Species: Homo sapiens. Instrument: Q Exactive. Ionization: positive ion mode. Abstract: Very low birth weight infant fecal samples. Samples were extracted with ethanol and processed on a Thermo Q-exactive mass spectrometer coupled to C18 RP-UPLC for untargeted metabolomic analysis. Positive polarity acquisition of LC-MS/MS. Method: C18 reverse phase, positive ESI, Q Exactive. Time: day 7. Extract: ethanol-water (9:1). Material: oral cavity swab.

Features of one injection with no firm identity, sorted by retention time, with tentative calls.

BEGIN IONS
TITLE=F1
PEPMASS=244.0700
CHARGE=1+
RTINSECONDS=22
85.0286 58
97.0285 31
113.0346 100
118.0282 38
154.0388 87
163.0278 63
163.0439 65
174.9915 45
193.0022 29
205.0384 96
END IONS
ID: By mass alone: 85.0286 C4H5O2+.

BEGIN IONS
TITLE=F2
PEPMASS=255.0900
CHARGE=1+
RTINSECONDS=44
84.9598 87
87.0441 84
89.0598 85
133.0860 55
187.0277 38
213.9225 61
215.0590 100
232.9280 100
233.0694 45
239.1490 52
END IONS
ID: Losses from the precursor: C5H8 to 187.0277. By mass alone: 89.0598 C4H9O2+, 87.0441 C4H7O2+.

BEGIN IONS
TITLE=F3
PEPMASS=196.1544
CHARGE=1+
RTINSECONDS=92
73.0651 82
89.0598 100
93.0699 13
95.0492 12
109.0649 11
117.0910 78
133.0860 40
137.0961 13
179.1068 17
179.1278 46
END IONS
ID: Likely 2-[2-(2-Ethoxyethoxy)ethoxy]ethanol, CCOCCOCCOCCO (C8H18O4, [M+NH4]+). Likely class: Organooxygen compounds.
Structure candidates for C8H18O4 [M+NH4]+, most likely first: 2-[2-(2-Ethoxyethoxy)ethoxy]ethanol, CCOCCOCCOCCO 0.81; something else 0.19
Fragment ions: 73.0651 = C4H9O+ (*CCOCC); 89.0598 = C4H9O2+; 93.0699 = C7H9+; 95.0492 = C6H7O+; 117.0910 = C6H13O2+ (*CCOCCOCC); 133.0860 = C6H13O3+ (loss of C2H9NO); 179.1278 = C8H19O4+ (loss of NH3)

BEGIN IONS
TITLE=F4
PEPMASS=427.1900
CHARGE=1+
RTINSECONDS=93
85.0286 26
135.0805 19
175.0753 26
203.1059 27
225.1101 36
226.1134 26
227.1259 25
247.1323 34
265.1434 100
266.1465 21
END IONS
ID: By mass alone: 85.0286 C4H5O2+. Ranked ion formulas (unconfirmed): C23H28ClN4O2+ (score 0.11, explains 95%).

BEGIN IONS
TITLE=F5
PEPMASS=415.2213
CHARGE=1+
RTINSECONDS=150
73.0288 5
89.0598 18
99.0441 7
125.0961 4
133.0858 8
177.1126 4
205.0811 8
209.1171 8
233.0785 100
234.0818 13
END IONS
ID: By mass alone: 89.0598 C4H9O2+, 73.0288 C3H5O2+.

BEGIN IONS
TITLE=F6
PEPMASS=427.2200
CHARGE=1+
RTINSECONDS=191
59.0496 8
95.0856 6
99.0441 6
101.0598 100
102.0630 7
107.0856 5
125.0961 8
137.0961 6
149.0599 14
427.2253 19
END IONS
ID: By mass alone: 95.0856 C7H11+, 59.0496 C3H7O+. Ranked ion formulas (unconfirmed): C18H35O11+ (score 0.09, explains 88%).

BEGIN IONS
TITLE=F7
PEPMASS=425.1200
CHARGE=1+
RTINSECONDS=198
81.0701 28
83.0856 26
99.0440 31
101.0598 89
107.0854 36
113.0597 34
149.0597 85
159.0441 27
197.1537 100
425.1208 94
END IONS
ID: By mass alone: 107.0854 C8H11+, 83.0856 C6H11+, 81.0701 C6H9+. Ranked ion formulas (unconfirmed): C18H21N2O10+ (score 0.23, explains 100%).

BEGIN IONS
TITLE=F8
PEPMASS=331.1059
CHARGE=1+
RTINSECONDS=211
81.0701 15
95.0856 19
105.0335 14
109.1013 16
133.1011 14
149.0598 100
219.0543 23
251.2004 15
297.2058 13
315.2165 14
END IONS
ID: By mass alone: 133.1011 C10H13+, 109.1013 C8H13+, 95.0856 C7H11+, 81.0701 C6H9+.

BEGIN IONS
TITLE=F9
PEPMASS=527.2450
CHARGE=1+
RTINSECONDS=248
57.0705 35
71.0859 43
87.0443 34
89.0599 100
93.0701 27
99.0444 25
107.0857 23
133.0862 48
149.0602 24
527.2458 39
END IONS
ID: By mass alone: 107.0857 C8H11+, 93.0701 C7H9+, 89.0599 C4H9O2+, 87.0443 C4H7O2+, 71.0859 C5H11+, 57.0705 C4H9+. Ranked ion formulas (unconfirmed): C21H39N2O13+ (score 0.12, explains 100%); C26H39O11+ (score 0.08, explains 96%); C30H39O6S+ (score 0.08, explains 100%).

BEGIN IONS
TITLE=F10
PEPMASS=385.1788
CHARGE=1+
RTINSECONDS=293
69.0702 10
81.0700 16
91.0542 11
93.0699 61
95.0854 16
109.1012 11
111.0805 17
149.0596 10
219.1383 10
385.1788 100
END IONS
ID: By mass alone: 109.1012 C8H13+, 95.0854 C7H11+, 93.0699 C7H9+, 91.0542 C7H7+, 81.0700 C6H9+, 69.0702 C5H9+. Ranked ion formulas (unconfirmed): C18H29N2O5S+ (score 0.14, explains 97%).

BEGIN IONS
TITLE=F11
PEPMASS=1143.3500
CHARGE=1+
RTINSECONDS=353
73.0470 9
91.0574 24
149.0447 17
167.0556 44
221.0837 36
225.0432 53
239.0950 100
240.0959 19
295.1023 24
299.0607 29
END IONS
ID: Likely siloxane background ion.

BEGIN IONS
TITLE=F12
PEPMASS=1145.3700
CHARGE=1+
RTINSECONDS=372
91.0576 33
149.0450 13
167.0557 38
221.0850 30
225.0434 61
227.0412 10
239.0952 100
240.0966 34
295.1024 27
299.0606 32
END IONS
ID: Likely siloxane background ion.

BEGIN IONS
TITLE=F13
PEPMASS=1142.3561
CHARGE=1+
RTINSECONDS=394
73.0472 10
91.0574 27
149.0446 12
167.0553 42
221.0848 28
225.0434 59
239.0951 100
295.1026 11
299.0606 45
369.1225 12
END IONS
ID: Likely siloxane background ion.

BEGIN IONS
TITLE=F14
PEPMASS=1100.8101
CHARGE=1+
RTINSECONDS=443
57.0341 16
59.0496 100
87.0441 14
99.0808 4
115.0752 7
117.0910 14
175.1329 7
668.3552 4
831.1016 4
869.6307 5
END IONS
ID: By mass alone: 87.0441 C4H7O2+, 59.0496 C3H7O+, 57.0341 C3H5O+.
